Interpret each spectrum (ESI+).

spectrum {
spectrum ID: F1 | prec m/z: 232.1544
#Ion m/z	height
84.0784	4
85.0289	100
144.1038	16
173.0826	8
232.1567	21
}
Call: Best ion formula, uncertain: C11H22NO4+. The call may need more than this one scan. Confidence 0.75. Elutes at 34 s.
Peak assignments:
- 85.0289 C4H5O2+
- 232.1567 precursor

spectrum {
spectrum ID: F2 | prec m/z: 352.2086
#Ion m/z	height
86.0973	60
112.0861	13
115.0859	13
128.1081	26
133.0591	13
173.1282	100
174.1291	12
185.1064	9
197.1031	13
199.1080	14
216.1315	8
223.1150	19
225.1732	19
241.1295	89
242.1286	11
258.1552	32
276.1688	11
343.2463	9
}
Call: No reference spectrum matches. No confident formula. Small ions: 128.1081 C7H14NO+, 115.0859 C5H11N2O+, 86.0973 C5H12N+. Elutes at 106 s.

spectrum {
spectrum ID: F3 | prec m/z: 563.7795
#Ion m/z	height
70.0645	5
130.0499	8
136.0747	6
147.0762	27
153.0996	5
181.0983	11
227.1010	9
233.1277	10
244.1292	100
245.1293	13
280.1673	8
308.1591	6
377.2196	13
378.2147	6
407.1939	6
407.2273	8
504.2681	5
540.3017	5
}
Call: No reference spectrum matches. No confident formula. Small ions: 147.0762 C5H11N2O3+, 130.0499 C5H8NO3+, 70.0645 C4H8N+. Elutes at 169 s.

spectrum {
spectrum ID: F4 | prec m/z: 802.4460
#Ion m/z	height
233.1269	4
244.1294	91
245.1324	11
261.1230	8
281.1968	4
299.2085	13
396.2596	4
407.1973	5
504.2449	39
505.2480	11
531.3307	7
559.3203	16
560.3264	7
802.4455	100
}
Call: [M+H]+ of C38H59N9O10; a weak lead is CC(NC(=O)C(N)CCCCN)C(=O)NC(C(=O)N1CCCC1C(=O)NC(Cc1ccc(O)cc1)C(=O)N1CCCC1C(=O)NC(CCC(N)=O)C(=O)O)C(C)C or something close to it. Likely class: Carboxylic acids and derivatives. Confidence 0.52. Elutes at 175 s.
Peak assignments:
- 233.1269 C9H13N8+
- 261.1230 C14H17N2O3+
- 299.2085 C14H27N4O3+
- 802.4455 precursor
Possible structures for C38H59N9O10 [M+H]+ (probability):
- CC(NC(=O)C(N)CCCCN)C(=O)NC(C(=O)N1CCCC1C(=O)NC(Cc1ccc(O)cc1)C(=O)N1CCCC1C(=O)NC(CCC(N)=O)C(=O)O)C(C)C: 52%
- CC(N)C(=O)NC(CCCCN)C(=O)NC(C(=O)N1CCCC1C(=O)NC(Cc1ccc(O)cc1)C(=O)N1CCCC1C(=O)NC(CCC(N)=O)C(=O)O)C(C)C (in silico): 4%
- none of these: 44%

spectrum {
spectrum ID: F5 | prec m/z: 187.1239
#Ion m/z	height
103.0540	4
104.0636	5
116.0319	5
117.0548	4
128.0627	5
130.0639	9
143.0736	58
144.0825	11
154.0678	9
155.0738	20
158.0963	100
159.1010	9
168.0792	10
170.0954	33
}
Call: [M+H]+ of C12H14N2; best candidate, uncertain: Tetrahydroharman, CC1NCCc2c1[nH]c1ccccc21. Confidence 0.62. Elutes at 179 s.
Peak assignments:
- 103.0540 C8H7+ (loss of C4H8N2)
- 143.0736 C10H9N+•
- 155.0738 C11H9N+•
- 158.0963 C11H12N+ (loss of CH3N)
Possible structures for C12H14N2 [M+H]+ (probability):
- Tetrahydroharman, CC1NCCc2c1[nH]c1ccccc21: 62%
- 1-methyl-2,3,4,5-tetrahydro-1H-pyrido[4,3-b]indole, CC1NCCc2[nH]c3ccccc3c21: 6%
- none of these: 32%

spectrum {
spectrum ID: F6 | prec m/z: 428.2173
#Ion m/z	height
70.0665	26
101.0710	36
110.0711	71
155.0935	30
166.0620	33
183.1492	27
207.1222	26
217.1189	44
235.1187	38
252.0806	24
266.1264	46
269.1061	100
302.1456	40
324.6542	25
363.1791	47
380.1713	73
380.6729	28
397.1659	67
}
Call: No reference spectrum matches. Tentative formulas, best first: C23H30N3O5+ (70% of fragment height). Small ions: 110.0711 C5H8N3+, 101.0710 C4H9N2O+. Elutes at 188 s.

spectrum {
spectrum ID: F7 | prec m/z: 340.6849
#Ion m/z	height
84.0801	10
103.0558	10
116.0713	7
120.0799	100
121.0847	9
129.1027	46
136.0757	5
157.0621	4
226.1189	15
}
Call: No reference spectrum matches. No confident formula. Small ions: 129.1027 C6H13N2O+, 116.0713 C5H10NO2+, 84.0801 C5H10N+. Elutes at 189 s.

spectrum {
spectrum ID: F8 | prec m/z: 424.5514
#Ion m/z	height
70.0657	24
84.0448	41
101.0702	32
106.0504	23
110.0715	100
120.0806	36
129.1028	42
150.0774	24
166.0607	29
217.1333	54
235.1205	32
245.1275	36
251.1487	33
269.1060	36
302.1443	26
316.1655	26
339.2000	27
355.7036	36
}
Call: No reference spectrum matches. No confident formula. Small ions: 129.1028 C6H13N2O+, 120.0806 C8H10N+, 106.0504 C3H8NO3+, 101.0702 C4H9N2O+, 84.0448 C4H6NO+, 70.0657 C4H8N+. Elutes at 191 s.

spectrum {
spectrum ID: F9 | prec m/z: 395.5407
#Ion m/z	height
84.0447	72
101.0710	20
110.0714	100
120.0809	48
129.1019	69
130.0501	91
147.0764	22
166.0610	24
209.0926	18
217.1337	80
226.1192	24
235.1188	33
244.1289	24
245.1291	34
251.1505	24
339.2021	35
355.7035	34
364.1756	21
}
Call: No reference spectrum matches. No confident formula. Small ions: 147.0764 C5H11N2O3+, 130.0501 C5H8NO3+, 120.0809 C8H10N+, 101.0710 C4H9N2O+, 84.0447 C4H6NO+. Elutes at 192 s.

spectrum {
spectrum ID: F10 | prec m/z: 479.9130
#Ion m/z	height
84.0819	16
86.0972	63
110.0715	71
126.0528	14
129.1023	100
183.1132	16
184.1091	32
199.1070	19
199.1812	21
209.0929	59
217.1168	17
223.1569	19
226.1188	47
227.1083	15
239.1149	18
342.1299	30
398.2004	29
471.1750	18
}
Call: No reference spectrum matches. No confident formula. Small ions: 86.0972 C5H12N+, 84.0819 C5H10N+. Elutes at 197 s.

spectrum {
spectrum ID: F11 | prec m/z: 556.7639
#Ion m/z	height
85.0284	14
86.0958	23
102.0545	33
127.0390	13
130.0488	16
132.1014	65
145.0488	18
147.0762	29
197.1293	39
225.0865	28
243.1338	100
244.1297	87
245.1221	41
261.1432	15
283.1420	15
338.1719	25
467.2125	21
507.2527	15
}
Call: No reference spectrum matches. No confident formula. Small ions: 147.0762 C5H11N2O3+, 102.0545 C4H8NO2+, 86.0958 C5H12N+, 85.0284 C4H5O2+. Elutes at 200 s.

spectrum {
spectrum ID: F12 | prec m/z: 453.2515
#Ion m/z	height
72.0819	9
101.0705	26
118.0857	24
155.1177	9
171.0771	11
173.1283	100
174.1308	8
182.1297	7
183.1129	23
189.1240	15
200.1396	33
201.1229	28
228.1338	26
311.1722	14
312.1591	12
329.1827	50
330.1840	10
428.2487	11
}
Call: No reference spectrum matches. No confident formula. Small ions: 118.0857 C5H12NO2+, 101.0705 C4H9N2O+. Elutes at 203 s.

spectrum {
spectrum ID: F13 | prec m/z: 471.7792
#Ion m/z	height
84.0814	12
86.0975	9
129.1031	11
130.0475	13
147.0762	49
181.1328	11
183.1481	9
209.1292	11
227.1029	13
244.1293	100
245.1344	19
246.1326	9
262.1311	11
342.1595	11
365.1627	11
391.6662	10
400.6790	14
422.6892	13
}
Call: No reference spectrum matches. No confident formula. Small ions: 147.0762 C5H11N2O3+, 129.1031 C6H13N2O+, 86.0975 C5H12N+, 84.0814 C5H10N+. Elutes at 204 s.

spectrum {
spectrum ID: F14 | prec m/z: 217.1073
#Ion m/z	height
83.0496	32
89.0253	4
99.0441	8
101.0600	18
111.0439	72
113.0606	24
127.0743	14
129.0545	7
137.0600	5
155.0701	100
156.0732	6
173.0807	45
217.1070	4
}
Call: [M+H]+ of C10H16O5; best candidate, uncertain: Lactone G (AA-DEG), O=C1CCCCC(=O)OCCOCCO1. Confidence 0.61. Elutes at 208 s.
Peak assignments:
- 83.0496 C5H7O+
- 99.0441 C5H7O2+
- 101.0600 C5H9O2+
- 111.0439 C6H7O2+
- 113.0606 C6H9O2+
- 129.0545 C6H9O3+ (loss of C4H8O2)
- 137.0600 C8H9O2+ (loss of C2H8O3)
- 155.0701 C8H11O3+ (loss of C2H6O2)
- 173.0807 C8H13O4+ (loss of C2H4O)
- 217.1070 precursor
Possible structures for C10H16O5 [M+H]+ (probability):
- Lactone G (AA-DEG), O=C1CCCCC(=O)OCCOCCO1: 61%
- none of these: 39%

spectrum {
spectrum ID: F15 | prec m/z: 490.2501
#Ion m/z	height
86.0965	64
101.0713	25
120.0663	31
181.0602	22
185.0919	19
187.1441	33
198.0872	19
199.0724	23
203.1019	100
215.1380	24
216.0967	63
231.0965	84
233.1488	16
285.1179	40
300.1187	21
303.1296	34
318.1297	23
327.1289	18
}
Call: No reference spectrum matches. No confident formula. Small ions: 120.0663 C4H10NO3+, 101.0713 C4H9N2O+, 86.0965 C5H12N+. Elutes at 211 s.

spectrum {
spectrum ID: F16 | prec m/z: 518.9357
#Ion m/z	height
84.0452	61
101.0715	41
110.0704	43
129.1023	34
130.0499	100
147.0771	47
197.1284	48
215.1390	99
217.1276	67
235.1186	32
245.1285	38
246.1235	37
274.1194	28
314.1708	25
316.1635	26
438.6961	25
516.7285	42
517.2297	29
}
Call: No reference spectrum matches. No confident formula. Small ions: 130.0499 C5H8NO3+, 101.0715 C4H9N2O+, 84.0452 C4H6NO+. Elutes at 213 s.

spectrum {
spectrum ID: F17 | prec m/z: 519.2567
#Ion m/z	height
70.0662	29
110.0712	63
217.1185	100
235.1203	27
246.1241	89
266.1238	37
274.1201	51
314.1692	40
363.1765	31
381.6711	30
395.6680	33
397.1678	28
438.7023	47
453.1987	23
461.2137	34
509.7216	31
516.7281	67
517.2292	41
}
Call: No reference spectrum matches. No confident formula. Small ions: 110.0712 C5H8N3+. Elutes at 215 s.

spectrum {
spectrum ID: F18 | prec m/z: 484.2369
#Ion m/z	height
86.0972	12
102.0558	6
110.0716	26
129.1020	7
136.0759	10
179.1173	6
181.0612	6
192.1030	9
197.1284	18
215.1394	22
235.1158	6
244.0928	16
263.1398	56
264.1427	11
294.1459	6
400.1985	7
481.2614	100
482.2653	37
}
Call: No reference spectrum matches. No confident formula. Small ions: 102.0558 C4H8NO2+, 86.0972 C5H12N+. Elutes at 216 s.

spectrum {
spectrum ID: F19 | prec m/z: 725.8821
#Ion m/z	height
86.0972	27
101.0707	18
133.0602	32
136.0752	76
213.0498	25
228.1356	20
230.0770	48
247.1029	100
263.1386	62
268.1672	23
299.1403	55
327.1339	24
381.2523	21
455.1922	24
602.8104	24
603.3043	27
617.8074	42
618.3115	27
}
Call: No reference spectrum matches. No confident formula. Small ions: 101.0707 C4H9N2O+, 86.0972 C5H12N+. Elutes at 217 s.

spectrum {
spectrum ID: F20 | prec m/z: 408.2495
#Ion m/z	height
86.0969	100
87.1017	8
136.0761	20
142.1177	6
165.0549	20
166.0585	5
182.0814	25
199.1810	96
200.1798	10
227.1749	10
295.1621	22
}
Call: [M+H]+ of C21H33N3O5; a weak lead is Ile-Ile-Tyr, CCC(C)C(N)C(=O)NC(C(=O)NC(Cc1ccc(O)cc1)C(=O)O)C(C)CC or something close to it. Likely class: Polypeptides. Confidence 0.53. Elutes at 218 s.
Peak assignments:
- 86.0969 C5H12N+
- 136.0761 C8H10NO+
- 165.0549 C9H9O3+
- 182.0814 C9H12NO3+
- 199.1810 C11H23N2O+
- 227.1749 C12H23N2O2+
Possible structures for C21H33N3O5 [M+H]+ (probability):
- Ile-Ile-Tyr, CCC(C)C(N)C(=O)NC(C(=O)NC(Cc1ccc(O)cc1)C(=O)O)C(C)CC: 14%
- Ile-Leu-Tyr, CCC(C)C(N)C(=O)NC(CC(C)C)C(=O)NC(Cc1ccc(O)cc1)C(=O)O: 8%
- Leu-Leu-Tyr, CC(C)CC(N)C(=O)NC(CC(C)C)C(=O)NC(Cc1ccc(O)cc1)C(=O)O: 6%
- Leu-Ile-Tyr, CCC(C)C(NC(=O)C(N)CC(C)C)C(=O)NC(Cc1ccc(O)cc1)C(=O)O: 6%
- none of these: 66%

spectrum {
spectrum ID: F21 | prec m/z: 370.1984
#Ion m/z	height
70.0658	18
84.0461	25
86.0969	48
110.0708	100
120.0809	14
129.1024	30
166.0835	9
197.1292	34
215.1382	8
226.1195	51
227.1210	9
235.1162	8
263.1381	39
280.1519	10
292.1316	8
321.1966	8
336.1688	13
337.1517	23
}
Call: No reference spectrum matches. No confident formula. Small ions: 120.0809 C8H10N+, 110.0708 C5H8N3+, 86.0969 C5H12N+, 70.0658 C4H8N+. Elutes at 218 s.

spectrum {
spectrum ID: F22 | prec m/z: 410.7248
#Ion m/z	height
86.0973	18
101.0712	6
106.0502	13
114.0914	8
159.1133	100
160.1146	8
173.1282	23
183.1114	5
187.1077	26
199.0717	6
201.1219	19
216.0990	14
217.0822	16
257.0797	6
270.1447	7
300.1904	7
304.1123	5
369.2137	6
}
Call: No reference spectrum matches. No confident formula. Small ions: 106.0502 C3H8NO3+, 101.0712 C4H9N2O+, 86.0973 C5H12N+. Elutes at 221 s.

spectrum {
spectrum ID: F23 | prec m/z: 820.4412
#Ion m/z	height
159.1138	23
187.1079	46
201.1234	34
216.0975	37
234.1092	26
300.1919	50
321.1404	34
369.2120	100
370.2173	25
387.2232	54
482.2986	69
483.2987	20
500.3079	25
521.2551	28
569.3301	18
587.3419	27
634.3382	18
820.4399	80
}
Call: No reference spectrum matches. No confident formula. Elutes at 222 s.

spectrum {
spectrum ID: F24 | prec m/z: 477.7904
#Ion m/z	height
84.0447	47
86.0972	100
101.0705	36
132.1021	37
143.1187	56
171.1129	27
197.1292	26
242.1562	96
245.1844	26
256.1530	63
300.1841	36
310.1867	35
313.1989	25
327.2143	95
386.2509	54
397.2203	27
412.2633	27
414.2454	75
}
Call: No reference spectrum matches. No confident formula. Small ions: 143.1187 C7H15N2O+, 101.0705 C4H9N2O+, 86.0972 C5H12N+, 84.0447 C4H6NO+. Elutes at 226 s.

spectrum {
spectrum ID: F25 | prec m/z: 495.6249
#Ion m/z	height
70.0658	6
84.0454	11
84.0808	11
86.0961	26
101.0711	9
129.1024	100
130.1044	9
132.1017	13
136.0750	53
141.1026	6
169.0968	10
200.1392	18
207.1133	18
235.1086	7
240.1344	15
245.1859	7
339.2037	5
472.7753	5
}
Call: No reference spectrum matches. No confident formula. Small ions: 101.0711 C4H9N2O+, 86.0961 C5H12N+, 84.0808 C5H10N+, 84.0454 C4H6NO+, 70.0658 C4H8N+. Elutes at 226 s.

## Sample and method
Source given for the study: food metagenome
Acquired on: maXis
Preparation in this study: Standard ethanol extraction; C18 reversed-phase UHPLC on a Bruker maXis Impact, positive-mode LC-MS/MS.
Material: Philadelphia cream cheese
Method: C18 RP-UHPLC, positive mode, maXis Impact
Extract: ethanol
Data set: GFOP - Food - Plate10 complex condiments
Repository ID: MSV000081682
